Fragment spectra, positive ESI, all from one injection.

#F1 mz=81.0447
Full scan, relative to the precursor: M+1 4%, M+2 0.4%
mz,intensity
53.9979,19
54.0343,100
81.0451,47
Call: C4H5N2+; most likely C4H4N2 as [M+H]+. No structure assigned. Confidence 0.88. Retention 30.8 min. Energy setting: 53.
Possible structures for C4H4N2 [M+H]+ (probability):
Pyrimidine, c1cncnc1 0.29
Pyridazine, c1ccnnc1 0.07
Pyrazine, c1cnccn1 0.07
other 0.57
Fragment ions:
81.0451 = precursor
54.0343 = C3H4N+ loss of HCN

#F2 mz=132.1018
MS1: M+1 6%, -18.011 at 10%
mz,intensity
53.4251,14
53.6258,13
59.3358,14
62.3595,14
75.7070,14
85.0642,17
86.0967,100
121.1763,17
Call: Ion formula C6H14NO2+; adduct and structure open. Likely class: Carboxylic acids and derivatives. Confidence 1.00. Retention 30.6 min. Energy setting: 53.
Fragment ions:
86.0967 = C5H12N+ loss of CH2O2
85.0642 = C5H9O+ loss of CH5NO

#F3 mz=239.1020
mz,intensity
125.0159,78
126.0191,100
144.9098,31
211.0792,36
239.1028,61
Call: Ion formula probably C11H15N2O4+. Retention 30.7 min. Energy setting: 53.

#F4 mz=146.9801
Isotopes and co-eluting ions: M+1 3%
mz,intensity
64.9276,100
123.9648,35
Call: Reads as inorganic or metal-containing ion. Confidence 0.65. Retention 30.7 min. Energy setting: 53.

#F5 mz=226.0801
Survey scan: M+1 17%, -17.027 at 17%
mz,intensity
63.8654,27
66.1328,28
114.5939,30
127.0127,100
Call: Ion formula probably C12H15ClNO+. The selected precursor is its M+2 isotope peak. Retention 30.7 min. Energy setting: 53.

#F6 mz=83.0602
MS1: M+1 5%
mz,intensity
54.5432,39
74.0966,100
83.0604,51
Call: Ion formula C4H7N2+; adduct and structure open. A better scan would help confirm this. Some main peaks are unassigned, so the spectrum may be mixed. Retention 30.7 min. Energy setting: 53.

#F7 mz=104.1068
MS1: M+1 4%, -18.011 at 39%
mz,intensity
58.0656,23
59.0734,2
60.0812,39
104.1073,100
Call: Tentatively Choline, C[N+](C)(C)CCO (C5H14NO, [M]+). Likely class: Organonitrogen compounds. Confidence 0.67. Retention 30.8 min. Energy setting: 53.
Possible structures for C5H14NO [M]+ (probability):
Choline, C[N+](C)(C)CCO 0.67
other 0.33
Fragment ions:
104.1073 = precursor
60.0812 = C3H10N+ loss of C2H4O
58.0656 = C3H8N+ loss of C2H6O

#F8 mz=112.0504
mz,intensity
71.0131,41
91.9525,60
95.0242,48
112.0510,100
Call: Ion formula probably C4H6N3O+. Retention 30.6 min. Energy setting: 53.

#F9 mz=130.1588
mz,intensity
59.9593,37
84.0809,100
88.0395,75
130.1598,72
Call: Ion formula probably C8H20N+. Some main peaks are unassigned, so the spectrum may be mixed. The spectrum may be mixed. Retention 30.7 min. Energy setting: 53.

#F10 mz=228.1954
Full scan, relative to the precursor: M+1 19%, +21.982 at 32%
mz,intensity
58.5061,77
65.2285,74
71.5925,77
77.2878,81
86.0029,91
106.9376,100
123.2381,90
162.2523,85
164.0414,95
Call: Ion formula probably C13H26NO2+. Some main peaks are unassigned, so the spectrum may be mixed. Retention 30.6 min. Energy setting: 53.

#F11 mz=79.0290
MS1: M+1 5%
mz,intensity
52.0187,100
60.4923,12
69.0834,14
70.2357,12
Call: Ion formula C4H3N2+; adduct and structure open. A better scan would help confirm this. Confidence 0.94. Retention 30.8 min. Energy setting: 53.
Fragment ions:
52.0187 = C3H2N+ loss of HCN

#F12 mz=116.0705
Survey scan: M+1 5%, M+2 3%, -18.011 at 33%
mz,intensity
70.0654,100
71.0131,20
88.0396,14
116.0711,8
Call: Tentatively Proline, O=C(O)C1CCCN1 (C5H9NO2, [M+H]+). Likely class: Carboxylic acids and derivatives. Confidence 0.59. Retention 30.8 min. Energy setting: 53.
Possible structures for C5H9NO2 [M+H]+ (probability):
Proline, O=C(O)C1CCCN1 0.59
other 0.41
Fragment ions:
116.0711 = precursor
88.0396 = C3H6NO2+ loss of C2H4
71.0131 = C3H3O2+ loss of C2H7N
70.0654 = C4H8N+ loss of CH2O2

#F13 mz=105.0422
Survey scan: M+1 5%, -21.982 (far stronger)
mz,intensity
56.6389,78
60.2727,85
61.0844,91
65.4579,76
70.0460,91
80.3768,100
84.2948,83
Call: Ion formula C4H6N2Na+; adduct and structure open. This ion alone may not settle the call. Some main peaks are unassigned, so the spectrum may be mixed. Retention 30.7 min. Energy setting: 53.

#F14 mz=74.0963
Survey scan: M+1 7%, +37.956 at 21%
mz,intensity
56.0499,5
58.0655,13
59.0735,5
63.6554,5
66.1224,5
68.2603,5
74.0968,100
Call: Ion formula C4H12N+; adduct and structure open. Retention 30.6 min. Energy setting: 53.

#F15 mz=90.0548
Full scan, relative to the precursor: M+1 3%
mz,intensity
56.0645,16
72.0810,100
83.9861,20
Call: Ion formula C3H8NO2+; adduct and structure open. Some main peaks are unassigned, so the spectrum may be mixed. Retention 30.7 min. Energy setting: 53.

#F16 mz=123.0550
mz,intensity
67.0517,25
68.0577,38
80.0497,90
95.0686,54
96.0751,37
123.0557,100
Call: Best structure, with high confidence: Nicotinamide, NC(=O)c1cccnc1 (C6H6N2O, [M+H]+). The spectrum may be mixed. Retention 30.7 min. Energy setting: 53.

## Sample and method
Organism or sample type: Rattus norvegicus
Instrument: Thermo Q Exactive Orbitrap
Study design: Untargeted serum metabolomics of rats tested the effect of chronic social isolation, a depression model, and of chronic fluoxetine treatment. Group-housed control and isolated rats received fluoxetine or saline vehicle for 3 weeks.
Run details: material: serum; treatment: vehicle (saline); health: chronic social isolation (depression model); time: 3 weeks treatment; chromatography: HILIC; SeQuant ZIC-HILIC (150 x 2.1mm,5um)
Dataset: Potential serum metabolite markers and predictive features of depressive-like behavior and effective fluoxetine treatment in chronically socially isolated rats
